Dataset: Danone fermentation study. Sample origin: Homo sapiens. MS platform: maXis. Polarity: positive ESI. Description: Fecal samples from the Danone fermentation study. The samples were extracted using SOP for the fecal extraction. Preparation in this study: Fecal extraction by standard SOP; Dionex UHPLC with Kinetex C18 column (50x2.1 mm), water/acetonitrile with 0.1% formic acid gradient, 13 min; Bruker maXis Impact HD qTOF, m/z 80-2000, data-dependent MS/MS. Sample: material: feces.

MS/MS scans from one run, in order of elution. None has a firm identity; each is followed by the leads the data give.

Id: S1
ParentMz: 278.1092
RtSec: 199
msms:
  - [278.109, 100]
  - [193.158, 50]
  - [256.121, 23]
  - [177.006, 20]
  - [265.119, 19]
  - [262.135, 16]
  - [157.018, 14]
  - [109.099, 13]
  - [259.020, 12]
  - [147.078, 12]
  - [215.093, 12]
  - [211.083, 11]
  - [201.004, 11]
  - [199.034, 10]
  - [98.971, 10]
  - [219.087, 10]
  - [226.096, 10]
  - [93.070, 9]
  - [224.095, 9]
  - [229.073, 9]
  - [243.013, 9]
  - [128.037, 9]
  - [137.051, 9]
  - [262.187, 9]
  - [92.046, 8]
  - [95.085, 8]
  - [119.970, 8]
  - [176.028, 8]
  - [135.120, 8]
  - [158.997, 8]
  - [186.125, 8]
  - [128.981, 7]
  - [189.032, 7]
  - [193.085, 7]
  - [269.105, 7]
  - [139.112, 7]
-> Fragments with one fitting formula: 95.085 C7H11+. Formula: undetermined. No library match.

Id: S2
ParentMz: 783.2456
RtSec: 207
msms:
  - [783.245, 100, "C37H44NaO17+ (precursor)"]
  - [245.130, 11]
  - [337.375, 10]
  - [112.995, 9]
  - [381.211, 9, "C17H33O9+"]
  - [519.107, 9]
  - [256.070, 8, "C13H13NaO4+•"]
  - [125.098, 8]
  - [315.085, 8]
  - [441.146, 8, "C13H29O16+"]
  - [459.209, 8]
  - [473.196, 8, "C29H29O6+"]
  - [199.027, 8]
  - [251.060, 8]
  - [301.864, 8]
  - [293.087, 8, "C11H17O9+"]
  - [780.253, 8]
  - [341.247, 7, "C23H33O2+"]
  - [366.098, 7]
  - [690.212, 7]
  - [181.056, 7]
  - [457.049, 7]
  - [353.162, 7]
  - [382.265, 7]
  - [401.167, 7, "C15H29O12+"]
  - [403.163, 7]
  - [440.149, 7]
  - [521.052, 7, "C20H18NaO15+"]
  - [133.065, 7, "C9H9O+"]
  - [199.058, 7, "C7H12NaO5+"]
  - [475.107, 7]
  - [480.079, 7]
  - [480.185, 7, "C20H32O13+•"]
  - [521.637, 7]
  - [572.155, 7]
  - [245.036, 6]
-> C37H44NaO17+; most likely C37H44O17 as [M+Na]+. No structure assigned. Another ion of the same compound would help confirm this.

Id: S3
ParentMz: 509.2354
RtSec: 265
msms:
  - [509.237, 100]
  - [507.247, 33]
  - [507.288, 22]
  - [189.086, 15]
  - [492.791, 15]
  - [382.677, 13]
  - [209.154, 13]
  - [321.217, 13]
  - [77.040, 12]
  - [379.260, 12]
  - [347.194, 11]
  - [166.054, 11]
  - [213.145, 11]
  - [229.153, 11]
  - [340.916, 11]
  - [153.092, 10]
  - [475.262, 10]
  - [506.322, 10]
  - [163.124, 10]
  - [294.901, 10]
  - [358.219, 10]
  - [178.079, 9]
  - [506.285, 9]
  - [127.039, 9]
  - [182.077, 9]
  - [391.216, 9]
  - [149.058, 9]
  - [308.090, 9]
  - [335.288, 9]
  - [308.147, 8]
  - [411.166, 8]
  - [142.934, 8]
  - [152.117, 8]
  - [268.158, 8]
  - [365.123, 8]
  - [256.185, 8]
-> Fragments with one fitting formula: 153.092 C9H13O2+, 152.117 C8H14N3+. Formula: undetermined. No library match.

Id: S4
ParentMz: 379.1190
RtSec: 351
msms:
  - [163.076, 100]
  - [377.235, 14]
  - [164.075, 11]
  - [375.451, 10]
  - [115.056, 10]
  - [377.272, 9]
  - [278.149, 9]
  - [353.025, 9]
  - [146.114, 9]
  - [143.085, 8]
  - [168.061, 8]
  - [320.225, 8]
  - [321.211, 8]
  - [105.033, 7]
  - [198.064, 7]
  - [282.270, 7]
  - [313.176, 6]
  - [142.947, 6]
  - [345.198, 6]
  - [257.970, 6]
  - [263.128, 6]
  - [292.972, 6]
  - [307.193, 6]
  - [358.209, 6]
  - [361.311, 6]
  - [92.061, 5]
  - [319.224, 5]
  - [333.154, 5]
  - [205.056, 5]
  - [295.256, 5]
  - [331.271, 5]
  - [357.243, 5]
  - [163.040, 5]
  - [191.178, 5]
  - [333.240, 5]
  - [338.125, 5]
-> Tentative formulas, best first: C17H22F3O4S+ 0.98. The first would be C17H21F3O4S as [M+H]+. Assuming C17H22F3O4S+: fragment formulas: 143.085 C11H11+, 115.056 C6H8FO+, 105.033 C7H5O+. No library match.

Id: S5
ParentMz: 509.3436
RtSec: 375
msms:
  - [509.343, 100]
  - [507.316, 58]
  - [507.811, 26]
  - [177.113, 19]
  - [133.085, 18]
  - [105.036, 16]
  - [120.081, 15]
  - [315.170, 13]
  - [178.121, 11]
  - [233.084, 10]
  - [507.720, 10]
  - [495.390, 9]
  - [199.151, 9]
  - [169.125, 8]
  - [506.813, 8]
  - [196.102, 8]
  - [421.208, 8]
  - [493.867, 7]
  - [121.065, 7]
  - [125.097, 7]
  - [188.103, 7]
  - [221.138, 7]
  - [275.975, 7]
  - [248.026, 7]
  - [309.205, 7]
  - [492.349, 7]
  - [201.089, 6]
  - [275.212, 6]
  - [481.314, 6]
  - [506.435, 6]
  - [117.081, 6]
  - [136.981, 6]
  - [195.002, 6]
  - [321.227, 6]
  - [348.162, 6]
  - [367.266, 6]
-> Mass differences fit C2H4 to 481.314. Fragments with one fitting formula: 125.097 C8H13O+, 120.081 C8H10N+. Commonly read as 120.081 (phenylalanine immonium), though other structures fit. Formula: undetermined. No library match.

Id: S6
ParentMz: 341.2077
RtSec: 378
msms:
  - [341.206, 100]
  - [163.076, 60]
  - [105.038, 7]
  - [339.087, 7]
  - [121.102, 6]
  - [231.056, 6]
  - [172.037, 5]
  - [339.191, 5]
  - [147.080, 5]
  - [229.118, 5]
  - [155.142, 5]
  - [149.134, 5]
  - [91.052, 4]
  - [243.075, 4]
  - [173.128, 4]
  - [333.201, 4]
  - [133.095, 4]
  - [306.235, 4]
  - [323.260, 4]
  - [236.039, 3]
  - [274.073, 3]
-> Fragments with one fitting formula: 121.102 C9H13+. Tentative formulas, best first: C17H29N2O5+ 0.08. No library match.

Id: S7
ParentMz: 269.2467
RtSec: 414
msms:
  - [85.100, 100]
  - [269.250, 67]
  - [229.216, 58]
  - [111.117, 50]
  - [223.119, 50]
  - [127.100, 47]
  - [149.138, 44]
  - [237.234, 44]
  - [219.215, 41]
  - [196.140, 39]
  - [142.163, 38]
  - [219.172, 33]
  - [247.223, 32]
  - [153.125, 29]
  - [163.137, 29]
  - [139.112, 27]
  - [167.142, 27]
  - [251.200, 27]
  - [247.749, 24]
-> Fragments with one fitting formula: 111.117 C8H15+, 85.100 C6H13+. Tentative formulas, best first: C17H33O2+ 0.19. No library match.

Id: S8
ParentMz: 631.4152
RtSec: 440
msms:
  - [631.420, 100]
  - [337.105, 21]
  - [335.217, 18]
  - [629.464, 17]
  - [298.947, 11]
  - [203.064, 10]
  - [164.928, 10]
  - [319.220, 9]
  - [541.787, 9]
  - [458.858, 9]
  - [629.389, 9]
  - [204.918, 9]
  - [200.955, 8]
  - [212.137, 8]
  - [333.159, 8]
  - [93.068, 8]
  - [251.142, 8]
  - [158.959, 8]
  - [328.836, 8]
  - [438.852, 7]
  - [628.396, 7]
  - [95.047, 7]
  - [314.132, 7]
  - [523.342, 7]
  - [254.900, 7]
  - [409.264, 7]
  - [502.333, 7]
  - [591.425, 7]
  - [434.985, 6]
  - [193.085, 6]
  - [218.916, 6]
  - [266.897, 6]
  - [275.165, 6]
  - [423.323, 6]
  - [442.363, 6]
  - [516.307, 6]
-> Ion formula probably C35H60NaO8+. Another ion of the same compound would help confirm this.

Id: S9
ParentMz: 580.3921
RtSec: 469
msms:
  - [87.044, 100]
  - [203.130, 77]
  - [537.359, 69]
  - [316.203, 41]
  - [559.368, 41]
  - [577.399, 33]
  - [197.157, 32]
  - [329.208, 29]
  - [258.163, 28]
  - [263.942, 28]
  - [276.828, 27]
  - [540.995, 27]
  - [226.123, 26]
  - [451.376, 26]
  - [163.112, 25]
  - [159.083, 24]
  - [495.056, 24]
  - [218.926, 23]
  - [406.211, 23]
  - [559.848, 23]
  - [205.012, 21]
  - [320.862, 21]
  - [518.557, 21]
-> Fragments with one fitting formula: 163.112 C11H15O+, 87.044 C4H7O2+. Formula: undetermined. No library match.

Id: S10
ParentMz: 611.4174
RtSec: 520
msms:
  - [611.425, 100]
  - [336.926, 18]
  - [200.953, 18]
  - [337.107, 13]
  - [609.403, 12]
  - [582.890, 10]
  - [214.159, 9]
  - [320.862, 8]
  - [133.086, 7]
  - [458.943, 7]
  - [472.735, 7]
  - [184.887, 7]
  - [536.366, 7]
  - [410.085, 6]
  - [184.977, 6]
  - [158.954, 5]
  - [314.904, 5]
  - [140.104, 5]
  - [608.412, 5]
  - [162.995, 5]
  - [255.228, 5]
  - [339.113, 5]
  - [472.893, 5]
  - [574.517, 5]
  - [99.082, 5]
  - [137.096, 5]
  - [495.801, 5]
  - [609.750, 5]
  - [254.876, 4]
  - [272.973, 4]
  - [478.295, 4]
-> Fragments with one fitting formula: 137.096 C9H13O+, 133.086 C6H13O3+. Commonly read as 133.086 (polyethylene glycol unit), though other structures fit. Formula: undetermined. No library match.

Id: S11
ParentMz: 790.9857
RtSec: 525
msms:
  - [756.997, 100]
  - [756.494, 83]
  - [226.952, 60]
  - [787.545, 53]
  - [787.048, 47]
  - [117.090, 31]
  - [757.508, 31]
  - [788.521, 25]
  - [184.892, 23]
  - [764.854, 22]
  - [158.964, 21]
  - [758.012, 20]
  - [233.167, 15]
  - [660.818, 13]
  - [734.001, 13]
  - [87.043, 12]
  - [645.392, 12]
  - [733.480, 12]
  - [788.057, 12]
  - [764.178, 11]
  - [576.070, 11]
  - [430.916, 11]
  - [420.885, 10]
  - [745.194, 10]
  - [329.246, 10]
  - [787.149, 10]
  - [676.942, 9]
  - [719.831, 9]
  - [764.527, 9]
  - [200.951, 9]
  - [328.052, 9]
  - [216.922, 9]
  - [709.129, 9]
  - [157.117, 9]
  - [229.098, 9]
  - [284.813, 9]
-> Mass differences fit H2S to 756.997. Fragments with one fitting formula: 87.043 C4H7O2+. Formula: undetermined. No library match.

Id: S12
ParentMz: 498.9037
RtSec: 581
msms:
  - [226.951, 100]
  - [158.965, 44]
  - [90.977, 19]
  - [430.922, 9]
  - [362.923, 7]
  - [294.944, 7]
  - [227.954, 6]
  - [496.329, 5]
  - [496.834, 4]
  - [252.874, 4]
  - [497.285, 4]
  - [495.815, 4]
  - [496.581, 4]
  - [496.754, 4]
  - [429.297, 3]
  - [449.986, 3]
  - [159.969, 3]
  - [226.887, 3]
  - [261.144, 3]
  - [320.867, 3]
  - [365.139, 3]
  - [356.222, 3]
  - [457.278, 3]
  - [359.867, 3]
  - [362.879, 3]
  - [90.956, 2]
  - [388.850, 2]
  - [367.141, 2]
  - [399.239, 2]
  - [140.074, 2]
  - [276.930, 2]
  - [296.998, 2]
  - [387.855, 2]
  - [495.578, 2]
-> Likely inorganic or metal-containing ion.

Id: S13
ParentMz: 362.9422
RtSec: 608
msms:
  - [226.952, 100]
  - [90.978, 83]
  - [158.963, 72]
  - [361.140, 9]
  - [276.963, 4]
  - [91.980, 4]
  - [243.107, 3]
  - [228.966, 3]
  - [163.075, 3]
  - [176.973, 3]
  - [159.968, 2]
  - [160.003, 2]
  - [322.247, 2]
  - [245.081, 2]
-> Likely inorganic or metal-containing ion.

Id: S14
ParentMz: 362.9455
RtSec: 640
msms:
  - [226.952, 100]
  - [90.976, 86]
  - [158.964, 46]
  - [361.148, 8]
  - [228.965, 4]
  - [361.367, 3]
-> Likely inorganic or metal-containing ion.

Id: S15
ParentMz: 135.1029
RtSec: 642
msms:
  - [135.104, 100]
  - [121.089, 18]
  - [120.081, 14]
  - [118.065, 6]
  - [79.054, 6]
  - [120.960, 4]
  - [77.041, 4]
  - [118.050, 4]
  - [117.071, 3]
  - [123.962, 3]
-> Fragments with one fitting formula: 120.081 C8H10N+, 79.054 C6H7+. Commonly read as 120.081 (phenylalanine immonium), though other structures fit. Formula: undetermined. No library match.

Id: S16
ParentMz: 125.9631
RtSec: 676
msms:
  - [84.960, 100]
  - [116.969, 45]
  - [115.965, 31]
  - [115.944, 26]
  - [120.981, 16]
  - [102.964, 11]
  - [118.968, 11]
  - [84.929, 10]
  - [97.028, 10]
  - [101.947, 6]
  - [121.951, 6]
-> Likely inorganic or metal-containing ion.

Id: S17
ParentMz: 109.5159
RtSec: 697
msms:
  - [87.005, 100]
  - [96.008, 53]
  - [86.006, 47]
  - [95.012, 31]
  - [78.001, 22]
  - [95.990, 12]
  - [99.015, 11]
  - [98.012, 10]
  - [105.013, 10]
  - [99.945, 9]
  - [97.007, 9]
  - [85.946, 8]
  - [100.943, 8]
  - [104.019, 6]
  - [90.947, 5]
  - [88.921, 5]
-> Formula: undetermined. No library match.

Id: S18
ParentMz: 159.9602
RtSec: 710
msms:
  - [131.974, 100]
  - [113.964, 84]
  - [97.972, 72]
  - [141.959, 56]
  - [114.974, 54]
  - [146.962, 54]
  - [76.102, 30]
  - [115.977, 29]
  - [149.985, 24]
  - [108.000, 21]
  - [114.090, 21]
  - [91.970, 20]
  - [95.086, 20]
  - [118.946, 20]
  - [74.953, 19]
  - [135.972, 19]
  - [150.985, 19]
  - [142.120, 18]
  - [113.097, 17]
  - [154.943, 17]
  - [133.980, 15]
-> Likely inorganic or metal-containing ion.
